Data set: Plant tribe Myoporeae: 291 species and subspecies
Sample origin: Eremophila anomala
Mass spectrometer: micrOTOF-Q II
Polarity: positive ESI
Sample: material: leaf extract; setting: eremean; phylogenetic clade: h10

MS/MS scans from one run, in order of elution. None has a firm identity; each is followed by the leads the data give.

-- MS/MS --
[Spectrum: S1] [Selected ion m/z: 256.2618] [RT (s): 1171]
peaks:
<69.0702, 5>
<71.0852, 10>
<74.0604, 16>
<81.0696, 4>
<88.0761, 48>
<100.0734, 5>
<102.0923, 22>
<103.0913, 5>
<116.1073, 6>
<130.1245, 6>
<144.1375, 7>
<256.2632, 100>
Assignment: Tentatively Palmitamide, CCCCCCCCCCCCCCCC(N)=O or a related isomer (C16H33NO, [M+H]+). Class: Fatty Acyls. This scan alone may not settle the call. Confidence 0.62.
Chance of each structure for C16H33NO [M+H]+: Palmitamide, CCCCCCCCCCCCCCCC(N)=O, p=44%; N-methylpentadecanamide, CCCCCCCCCCCCCCC(=O)NC, p=4%; other, p=52%
Annotated peaks: 69.0702 = C5H9+; 71.0852 = C5H11+; 74.0604 = C3H8NO+; 81.0696 = C6H9+; 88.0761 = C4H10NO+; 102.0923 = C5H12NO+; 116.1073 = C6H14NO+; 144.1375 = C8H18NO+; 256.2632 = C16H34NO+ precursor

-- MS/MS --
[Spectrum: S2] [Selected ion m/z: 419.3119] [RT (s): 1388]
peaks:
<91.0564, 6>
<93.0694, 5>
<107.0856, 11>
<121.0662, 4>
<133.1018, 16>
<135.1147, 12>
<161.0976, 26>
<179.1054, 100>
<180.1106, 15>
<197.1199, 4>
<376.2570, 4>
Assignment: C26H43O4+; most likely C26H42O4 as [M+H]+. No structure assigned. Confidence 0.73.
Annotated peaks: 93.0694 = C7H9+; 107.0856 = C8H11+; 121.0662 = C8H9O+; 133.1018 = C10H13+; 161.0976 = C11H13O+; 179.1054 = C11H15O2+

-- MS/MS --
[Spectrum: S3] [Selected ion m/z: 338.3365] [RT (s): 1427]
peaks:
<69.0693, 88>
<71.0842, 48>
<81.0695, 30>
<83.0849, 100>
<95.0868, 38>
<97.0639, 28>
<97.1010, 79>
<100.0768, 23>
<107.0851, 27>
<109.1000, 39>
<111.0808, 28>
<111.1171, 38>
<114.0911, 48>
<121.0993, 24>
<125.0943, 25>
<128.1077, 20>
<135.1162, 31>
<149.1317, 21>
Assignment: Tentative composition C22H44NO+. Confidence 0.80.
Annotated peaks: 69.0693 = C5H9+; 71.0842 = C5H11+; 81.0695 = C6H9+; 83.0849 = C6H11+; 95.0868 = C7H11+; 97.0639 = C6H9O+; 97.1010 = C7H13+; 100.0768 = C5H10NO+; 107.0851 = C8H11+; 109.1000 = C8H13+; 111.0808 = C7H11O+; 111.1171 = C8H15+; 114.0911 = C6H12NO+; 121.0993 = C9H13+; 125.0943 = C8H13O+; 128.1077 = C7H14NO+; 135.1162 = C10H15+; 149.1317 = C11H17+
